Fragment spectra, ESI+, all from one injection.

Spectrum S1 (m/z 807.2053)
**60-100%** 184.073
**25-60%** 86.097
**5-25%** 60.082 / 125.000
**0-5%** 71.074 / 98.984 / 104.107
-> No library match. No confident formula. By mass alone: 86.097 C5H12N+, 60.082 C3H10N+. It comes off at 6.3 min. Energy setting: 40.

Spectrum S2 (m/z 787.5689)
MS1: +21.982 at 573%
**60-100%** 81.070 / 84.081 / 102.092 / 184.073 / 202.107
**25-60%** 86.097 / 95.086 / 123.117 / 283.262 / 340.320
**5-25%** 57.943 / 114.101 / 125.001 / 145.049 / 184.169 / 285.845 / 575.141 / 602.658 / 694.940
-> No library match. No confident formula. By mass alone: 123.117 C9H15+, 95.086 C7H11+, 86.097 C5H12N+, 84.081 C5H10N+, 81.070 C6H9+. Possible markers: 84.081 (lysine or pipecolate immonium). It comes off at 6.3 min. Energy setting: 40.

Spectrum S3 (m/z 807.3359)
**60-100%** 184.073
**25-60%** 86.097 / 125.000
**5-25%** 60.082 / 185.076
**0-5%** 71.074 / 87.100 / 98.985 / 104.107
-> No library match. No confident formula. By mass alone: 86.097 C5H12N+, 60.082 C3H10N+. The spectrum may be mixed. It comes off at 6.3 min. Energy setting: 40.

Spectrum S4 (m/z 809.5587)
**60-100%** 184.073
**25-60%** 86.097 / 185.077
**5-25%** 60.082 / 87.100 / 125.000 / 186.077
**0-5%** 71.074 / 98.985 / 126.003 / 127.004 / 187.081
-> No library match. No confident formula. By mass alone: 86.097 C5H12N+, 60.082 C3H10N+. The spectrum may be mixed. It comes off at 6.3 min. Energy setting: 40.

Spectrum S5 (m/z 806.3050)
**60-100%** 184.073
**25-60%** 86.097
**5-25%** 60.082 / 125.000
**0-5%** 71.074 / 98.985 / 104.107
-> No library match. No confident formula. By mass alone: 86.097 C5H12N+, 60.082 C3H10N+. The spectrum may be mixed. It comes off at 6.3 min. Energy setting: 40.

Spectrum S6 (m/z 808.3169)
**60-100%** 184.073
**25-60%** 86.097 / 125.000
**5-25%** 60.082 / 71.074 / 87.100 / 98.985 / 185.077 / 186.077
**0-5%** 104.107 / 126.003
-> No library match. No confident formula. By mass alone: 86.097 C5H12N+, 60.082 C3H10N+. It comes off at 6.3 min. Energy setting: 40.

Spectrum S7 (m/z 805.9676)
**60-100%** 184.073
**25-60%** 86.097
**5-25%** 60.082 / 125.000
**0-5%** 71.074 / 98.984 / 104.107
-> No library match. No confident formula. By mass alone: 86.097 C5H12N+, 60.082 C3H10N+. The spectrum may be mixed. It comes off at 6.3 min. Energy setting: 40.

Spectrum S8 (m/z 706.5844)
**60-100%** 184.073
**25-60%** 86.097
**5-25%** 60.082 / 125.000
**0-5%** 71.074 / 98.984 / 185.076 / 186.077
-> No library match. Ranked ion formulas (unconfirmed): C38H81N3O6P+ (100% of fragment height). By mass alone: 86.097 C5H12N+, 60.082 C3H10N+. The spectrum may be mixed. It comes off at 6.4 min. Energy setting: 40.

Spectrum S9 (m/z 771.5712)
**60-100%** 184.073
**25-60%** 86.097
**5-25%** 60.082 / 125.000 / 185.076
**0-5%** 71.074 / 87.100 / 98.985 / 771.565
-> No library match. No confident formula. By mass alone: 86.097 C5H12N+, 60.082 C3H10N+. It comes off at 6.3 min. Energy setting: 40.

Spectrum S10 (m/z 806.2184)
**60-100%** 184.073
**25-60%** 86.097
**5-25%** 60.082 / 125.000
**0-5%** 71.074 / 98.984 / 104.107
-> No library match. No confident formula. By mass alone: 86.097 C5H12N+, 60.082 C3H10N+. The spectrum may be mixed. It comes off at 6.3 min. Energy setting: 40.

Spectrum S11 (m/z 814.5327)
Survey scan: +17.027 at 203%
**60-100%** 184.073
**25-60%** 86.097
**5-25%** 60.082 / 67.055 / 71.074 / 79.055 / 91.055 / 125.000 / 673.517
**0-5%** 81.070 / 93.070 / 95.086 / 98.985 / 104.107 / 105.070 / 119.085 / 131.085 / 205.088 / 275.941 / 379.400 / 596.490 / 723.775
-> Tentative composition C45H78NNaO8P+. This ion alone may not settle the call. It comes off at 6.4 min. Energy setting: 40.
Annotated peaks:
60.082 C3H10N+
67.055 C5H7+
79.055 C6H7+
86.097 C5H12N+
91.055 C7H7+
105.070 C8H9+

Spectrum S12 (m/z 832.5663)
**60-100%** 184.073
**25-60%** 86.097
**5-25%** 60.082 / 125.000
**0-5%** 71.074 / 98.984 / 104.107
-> Tentative composition C44H83NO11P+. Class: Glycerophospholipids. The spectrum may be mixed. It comes off at 6.3 min. Energy setting: 40.
Annotated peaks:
60.082 C3H10N+
86.097 C5H12N+
98.984 H4O4P+
125.000 C2H6O4P+
184.073 C5H15NO4P+

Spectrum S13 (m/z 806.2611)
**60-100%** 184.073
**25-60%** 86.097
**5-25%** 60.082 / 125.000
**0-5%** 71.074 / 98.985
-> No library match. No confident formula. By mass alone: 86.097 C5H12N+, 60.082 C3H10N+. The spectrum may be mixed. It comes off at 6.3 min. Energy setting: 40.

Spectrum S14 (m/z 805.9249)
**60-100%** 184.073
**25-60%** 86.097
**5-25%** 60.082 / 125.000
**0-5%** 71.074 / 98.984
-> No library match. No confident formula. By mass alone: 86.097 C5H12N+, 60.082 C3H10N+. The spectrum may be mixed. It comes off at 6.3 min. Energy setting: 40.

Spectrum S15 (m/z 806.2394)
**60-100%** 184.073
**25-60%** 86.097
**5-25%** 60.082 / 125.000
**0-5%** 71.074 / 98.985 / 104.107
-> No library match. No confident formula. By mass alone: 86.097 C5H12N+, 60.082 C3H10N+. The spectrum may be mixed. It comes off at 6.3 min. Energy setting: 40.

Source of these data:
Sample origin: Mus musculus
MS platform: Thermo Q Exactive Plus Orbitrap
Time: 2 weeks post-surgery
Genotype: Fgf21 floxed control (wild type)
Method: positive ion mode, reversed phase C18
Treatment: transverse aortic constriction
Material: heart
This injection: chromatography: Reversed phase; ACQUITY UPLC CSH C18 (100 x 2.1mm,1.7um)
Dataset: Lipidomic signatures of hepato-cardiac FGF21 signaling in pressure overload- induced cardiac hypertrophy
